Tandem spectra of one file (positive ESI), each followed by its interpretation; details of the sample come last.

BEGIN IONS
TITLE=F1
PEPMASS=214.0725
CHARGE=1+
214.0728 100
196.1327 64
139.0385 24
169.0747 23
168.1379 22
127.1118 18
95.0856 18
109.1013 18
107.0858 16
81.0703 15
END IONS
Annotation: Low-mass fragments fit 109.1013 C8H13+, 107.0858 C8H11+, 95.0856 C7H11+, 81.0703 C6H9+. RT = 7.8 min

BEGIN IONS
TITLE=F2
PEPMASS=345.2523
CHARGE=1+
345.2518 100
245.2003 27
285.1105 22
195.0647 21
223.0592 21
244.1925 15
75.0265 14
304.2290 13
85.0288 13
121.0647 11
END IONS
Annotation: Ion formula probably C21H33N2O2+. RT = 8.1 min

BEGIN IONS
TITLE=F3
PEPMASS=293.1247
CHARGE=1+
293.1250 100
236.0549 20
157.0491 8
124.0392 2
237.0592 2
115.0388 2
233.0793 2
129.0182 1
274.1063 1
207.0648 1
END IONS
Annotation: Tentatively Quinolactacin A, CCC(C)C1N=C(O)c2c1n(C)c1ccccc1c2=O (C16H18N2O2, [M+Na]+). RT = 7.8 min.
Chance of each structure for C16H18N2O2 [M+Na]+: Quinolactacin A, CCC(C)C1N=C(O)c2c1n(C)c1ccccc1c2=O 67%; not listed 33%

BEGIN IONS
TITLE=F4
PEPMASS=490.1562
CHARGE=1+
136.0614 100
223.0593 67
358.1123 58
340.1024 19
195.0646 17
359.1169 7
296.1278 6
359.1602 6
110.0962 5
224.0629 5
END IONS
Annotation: Low-mass fragments fit 136.0614 C5H6N5+. Commonly read as 136.0614 (protonated adenine), though other structures fit. Candidate ion formulas, none certain: C22H28N5O4S2+ (score 0.08, explains 97%). RT = 7.8 min

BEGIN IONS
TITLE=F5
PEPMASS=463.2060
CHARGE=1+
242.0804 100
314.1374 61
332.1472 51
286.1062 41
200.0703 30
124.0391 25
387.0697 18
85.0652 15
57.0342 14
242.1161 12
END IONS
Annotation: Low-mass fragments fit 124.0391 C6H6NO2+, 85.0652 C5H9O+. RT = 8.1 min

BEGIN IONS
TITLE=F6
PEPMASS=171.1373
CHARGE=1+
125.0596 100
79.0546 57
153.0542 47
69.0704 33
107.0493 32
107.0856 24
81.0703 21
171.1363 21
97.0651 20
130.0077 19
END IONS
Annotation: C10H19O2+; most likely C10H18O2 as [M+H]+. No structure assigned. RT = 7.7 min

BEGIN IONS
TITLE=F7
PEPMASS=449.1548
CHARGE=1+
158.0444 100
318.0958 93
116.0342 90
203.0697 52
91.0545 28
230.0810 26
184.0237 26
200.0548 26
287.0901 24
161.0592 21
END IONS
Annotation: Low-mass fragments fit 116.0342 C4H6NO3+, 91.0545 C7H7+. Commonly read as 91.0545 (benzyl or tropylium), though other structures fit. Candidate ion formulas, none certain: C21H25N2O9+ (score 0.15, explains 90%). RT = 8.2 min

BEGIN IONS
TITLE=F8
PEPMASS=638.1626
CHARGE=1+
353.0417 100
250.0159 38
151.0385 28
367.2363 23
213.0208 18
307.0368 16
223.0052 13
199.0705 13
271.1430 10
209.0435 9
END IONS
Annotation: Candidate ion formulas, none certain: C27H32N3O13S+ (score 0.40, explains 93%). RT = 7.8 min

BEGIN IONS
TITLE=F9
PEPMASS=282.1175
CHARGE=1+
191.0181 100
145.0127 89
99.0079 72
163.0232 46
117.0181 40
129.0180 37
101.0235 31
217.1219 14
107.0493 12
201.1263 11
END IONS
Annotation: C10H20NO8+; most likely C10H16O8 as [M+NH4]+. No structure assigned. RT = 7.8 min

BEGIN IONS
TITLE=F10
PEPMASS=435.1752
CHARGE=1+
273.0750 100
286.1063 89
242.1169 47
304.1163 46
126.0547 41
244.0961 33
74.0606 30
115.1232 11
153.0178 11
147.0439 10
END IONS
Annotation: Low-mass fragments fit 126.0547 C6H8NO2+, 115.1232 C6H15N2+, 74.0606 C3H8NO+. Candidate ion formulas, none certain: C21H27N2O8+ (score 0.26, explains 97%). RT = 7.9 min

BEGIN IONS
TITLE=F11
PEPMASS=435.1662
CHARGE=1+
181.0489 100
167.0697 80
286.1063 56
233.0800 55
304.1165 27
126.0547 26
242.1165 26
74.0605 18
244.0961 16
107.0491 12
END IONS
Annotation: Low-mass fragments fit 126.0547 C6H8NO2+, 107.0491 C7H7O+, 74.0605 C3H8NO+. Candidate ion formulas, none certain: C23H23N4O5+ (score 0.08, explains 94%). RT = 8.0 min

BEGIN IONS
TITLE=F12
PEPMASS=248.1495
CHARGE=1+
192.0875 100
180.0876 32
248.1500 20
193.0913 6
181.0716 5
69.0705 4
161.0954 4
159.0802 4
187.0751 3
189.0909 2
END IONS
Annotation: Losses from the precursor: C4H8 to 192.0875, C5H8 to 180.0876. Candidate ion formulas, none certain: C12H26NS2+ (score 0.18, explains 53%). RT = 7.8 min

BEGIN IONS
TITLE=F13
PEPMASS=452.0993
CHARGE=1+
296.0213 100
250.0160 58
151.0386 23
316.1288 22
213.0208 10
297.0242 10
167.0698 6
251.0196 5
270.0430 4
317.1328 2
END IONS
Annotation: Ion formula probably C20H22NO9S+. RT = 7.9 min

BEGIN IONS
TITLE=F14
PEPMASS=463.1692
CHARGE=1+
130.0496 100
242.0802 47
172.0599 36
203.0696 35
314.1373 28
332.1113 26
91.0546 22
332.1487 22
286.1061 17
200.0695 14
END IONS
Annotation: Low-mass fragments fit 130.0496 C5H8NO3+, 91.0546 C7H7+. Commonly read as 91.0546 (benzyl or tropylium), though other structures fit. Candidate ion formulas, none certain: C22H27N2O9+ (score 0.62, explains 96%). Top candidate: [M+H]+ of C22H26N2O9. RT = 8.2 min

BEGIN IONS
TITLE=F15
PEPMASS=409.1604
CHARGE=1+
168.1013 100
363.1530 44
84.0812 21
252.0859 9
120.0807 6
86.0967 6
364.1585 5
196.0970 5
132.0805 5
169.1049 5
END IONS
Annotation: Low-mass fragments fit 120.0807 C8H10N+, 86.0967 C5H12N+, 84.0812 C5H10N+. Commonly read as 84.0812 (lysine or pipecolate immonium), though other structures fit. RT = 7.5 min

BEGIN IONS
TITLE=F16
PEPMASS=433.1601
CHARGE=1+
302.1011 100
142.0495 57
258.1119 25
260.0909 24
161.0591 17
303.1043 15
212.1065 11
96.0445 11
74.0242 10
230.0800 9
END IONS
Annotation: Low-mass fragments fit 142.0495 C6H8NO3+, 96.0445 C5H6NO+, 74.0242 C2H4NO2+. RT = 8.2 min

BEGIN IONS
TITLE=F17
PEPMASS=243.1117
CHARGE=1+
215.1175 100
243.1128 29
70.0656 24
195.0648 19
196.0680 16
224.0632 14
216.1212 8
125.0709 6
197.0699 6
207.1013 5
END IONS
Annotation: Losses from the precursor: CO to 215.1175. C14H15N2O2+; most likely C14H14N2O2 as [M+H]+. No structure assigned. RT = 8.0 min

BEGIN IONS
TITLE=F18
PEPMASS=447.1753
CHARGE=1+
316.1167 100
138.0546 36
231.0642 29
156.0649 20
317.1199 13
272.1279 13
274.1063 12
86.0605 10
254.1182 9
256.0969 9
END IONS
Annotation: Ion formula probably C22H27N2O8+. RT = 8.1 min

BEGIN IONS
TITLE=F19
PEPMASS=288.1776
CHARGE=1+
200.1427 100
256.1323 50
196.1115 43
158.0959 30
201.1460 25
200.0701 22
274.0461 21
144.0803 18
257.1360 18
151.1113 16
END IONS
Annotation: C17H23N2O2+; most likely C17H22N2O2 as [M+H]+. No structure assigned. What was isolated is the M+1 isotope of that ion. RT = 7.9 min

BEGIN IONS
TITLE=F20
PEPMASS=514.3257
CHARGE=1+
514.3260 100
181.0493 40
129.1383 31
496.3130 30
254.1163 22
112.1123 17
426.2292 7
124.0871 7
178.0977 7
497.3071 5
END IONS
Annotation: Low-mass fragments fit 129.1383 C7H17N2+, 124.0871 C6H10N3+, 112.1123 C7H14N+. RT = 7.7 min

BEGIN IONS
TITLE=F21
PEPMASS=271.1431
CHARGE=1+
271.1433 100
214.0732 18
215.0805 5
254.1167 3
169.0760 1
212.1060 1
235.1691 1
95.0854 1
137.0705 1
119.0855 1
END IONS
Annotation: Losses from the precursor: NH3 to 254.1167, C4H8 to 215.0805. Tentatively Quinolactacin A, CCC(C)C1N=C(O)c2c1n(C)c1ccccc1c2=O (C16H18N2O2, [M+H]+). Likely class: Quinolines and derivatives. RT = 8.0 min.
Chance of each structure for C16H18N2O2 [M+H]+: Quinolactacin A, CCC(C)C1N=C(O)c2c1n(C)c1ccccc1c2=O 56%; Quinolactacin E, CC(C)CC1NC(=O)c2c1n(C)c1ccccc1c2=O 6%; Quinocitrinine B, CCC(C)C1NC(=O)c2cc3ccc(=O)cc-3n(C)c21 4%; not listed 34%

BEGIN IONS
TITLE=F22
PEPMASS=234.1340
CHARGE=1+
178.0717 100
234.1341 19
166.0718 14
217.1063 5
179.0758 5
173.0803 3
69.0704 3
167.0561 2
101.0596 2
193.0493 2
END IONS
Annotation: Losses from the precursor: C4H8 to 178.0717, C5H8 to 166.0718. C11H16N5O+; most likely C11H15N5O as [M+H]+. No structure assigned. RT = 7.9 min

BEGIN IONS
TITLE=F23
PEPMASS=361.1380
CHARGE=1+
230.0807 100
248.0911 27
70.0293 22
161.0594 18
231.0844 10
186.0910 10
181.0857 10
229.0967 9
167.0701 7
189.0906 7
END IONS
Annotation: Ion formula probably C18H21N2O6+. RT = 8.0 min

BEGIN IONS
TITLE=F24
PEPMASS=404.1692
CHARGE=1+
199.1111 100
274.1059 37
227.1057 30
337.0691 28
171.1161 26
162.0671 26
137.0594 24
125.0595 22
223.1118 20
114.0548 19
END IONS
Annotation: C21H26NO7+; most likely C21H25NO7 as [M+H]+. No structure assigned. RT = 8.3 min

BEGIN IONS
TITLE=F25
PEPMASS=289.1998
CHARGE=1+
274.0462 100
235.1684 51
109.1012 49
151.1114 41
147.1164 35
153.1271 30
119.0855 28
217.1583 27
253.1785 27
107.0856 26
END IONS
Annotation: Losses from the precursor: 2 H2O to 253.1785, 3 H2O to 235.1684. C15H29O5+; most likely C15H28O5 as [M+H]+. No structure assigned. RT = 7.8 min

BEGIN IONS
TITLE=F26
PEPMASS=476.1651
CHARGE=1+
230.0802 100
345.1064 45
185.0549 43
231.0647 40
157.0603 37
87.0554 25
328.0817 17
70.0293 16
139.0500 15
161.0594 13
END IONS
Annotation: Low-mass fragments fit 157.0603 C6H9N2O3+, 139.0500 C6H7N2O2+, 87.0554 C3H7N2O+, 70.0293 C3H4NO+. Candidate ion formulas, none certain: C22H26N3O9+ (score 0.16, explains 100%). RT = 8.3 min

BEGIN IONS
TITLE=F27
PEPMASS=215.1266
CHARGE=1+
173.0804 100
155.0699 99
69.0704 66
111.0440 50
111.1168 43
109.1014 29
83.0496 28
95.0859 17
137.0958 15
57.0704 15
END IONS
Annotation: Losses from the precursor: C3H6 to 173.0804, C6H10O4 to 69.0704. C11H19O4+; most likely C11H18O4 as [M+H]+. No structure assigned. RT = 8.1 min

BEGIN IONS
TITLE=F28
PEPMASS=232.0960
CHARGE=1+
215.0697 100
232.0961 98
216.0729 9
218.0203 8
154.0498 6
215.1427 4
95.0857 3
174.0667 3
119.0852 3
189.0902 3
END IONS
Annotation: Losses from the precursor: NH3 to 215.0697. Ion formula probably C13H14NO3+. RT = 8.3 min

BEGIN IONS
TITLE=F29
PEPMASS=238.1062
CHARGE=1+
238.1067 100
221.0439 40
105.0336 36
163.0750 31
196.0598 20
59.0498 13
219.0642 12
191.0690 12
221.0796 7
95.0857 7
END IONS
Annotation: Losses from the precursor: NH3 to 221.0796, C3H6 to 196.0598, C2H5NO2 to 163.0750. Ion formula probably C12H16NO4+. RT = 8.3 min

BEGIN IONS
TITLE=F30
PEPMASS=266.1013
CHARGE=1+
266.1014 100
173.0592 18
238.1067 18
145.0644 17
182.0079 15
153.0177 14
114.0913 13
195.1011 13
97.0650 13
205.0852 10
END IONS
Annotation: Losses from the precursor: CO to 238.1067. Ion formula probably C13H16NO5+. RT = 8.2 min

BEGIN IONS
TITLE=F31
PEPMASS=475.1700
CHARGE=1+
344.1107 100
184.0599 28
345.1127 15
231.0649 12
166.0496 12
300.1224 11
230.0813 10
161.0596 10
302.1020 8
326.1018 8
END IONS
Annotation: Candidate ion formulas, none certain: C23H27N2O9+ (score 0.23, explains 92%). RT = 8.1 min

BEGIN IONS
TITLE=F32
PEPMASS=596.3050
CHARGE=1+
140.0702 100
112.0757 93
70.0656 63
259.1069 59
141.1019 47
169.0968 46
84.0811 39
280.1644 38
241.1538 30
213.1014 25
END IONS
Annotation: Likely CC1NC(=O)C(NC(=O)c2ccccc2)C(C)OC(=O)C2CCCCN2C(=O)C2CCCCN2C(=O)C2CCCN2C1=O or a close isomer (C31H41N5O7, [M+H]+). Likely class: Peptidomimetics. RT = 8.3 min.
Chance of each structure for C31H41N5O7 [M+H]+: CC1NC(=O)C(NC(=O)c2ccccc2)C(C)OC(=O)C2CCCCN2C(=O)C2CCCCN2C(=O)C2CCCN2C1=O 76%; not listed 24%

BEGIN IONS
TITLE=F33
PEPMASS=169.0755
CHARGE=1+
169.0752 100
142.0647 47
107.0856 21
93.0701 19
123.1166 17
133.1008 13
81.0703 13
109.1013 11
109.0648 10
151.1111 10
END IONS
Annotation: Losses from the precursor: HCN to 142.0647. Ion formula C11H9N2+; adduct and structure open. Possibly formed in the source. RT = 7.7 min

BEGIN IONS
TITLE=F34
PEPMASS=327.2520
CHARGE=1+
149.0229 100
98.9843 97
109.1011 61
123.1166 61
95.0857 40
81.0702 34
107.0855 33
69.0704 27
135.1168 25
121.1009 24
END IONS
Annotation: C19H35O4+; most likely C19H34O4 as [M+H]+. No structure assigned. RT = 8.2 min

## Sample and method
The study covers: Bacteria, Fungi
MS platform: Q Exactive Plus
Study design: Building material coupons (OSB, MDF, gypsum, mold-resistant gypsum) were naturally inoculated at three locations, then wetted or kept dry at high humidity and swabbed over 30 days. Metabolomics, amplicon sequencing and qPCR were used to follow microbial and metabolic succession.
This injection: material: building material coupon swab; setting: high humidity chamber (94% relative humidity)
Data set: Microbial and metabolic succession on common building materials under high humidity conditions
Keywords: metabolomics, built environment
Accession: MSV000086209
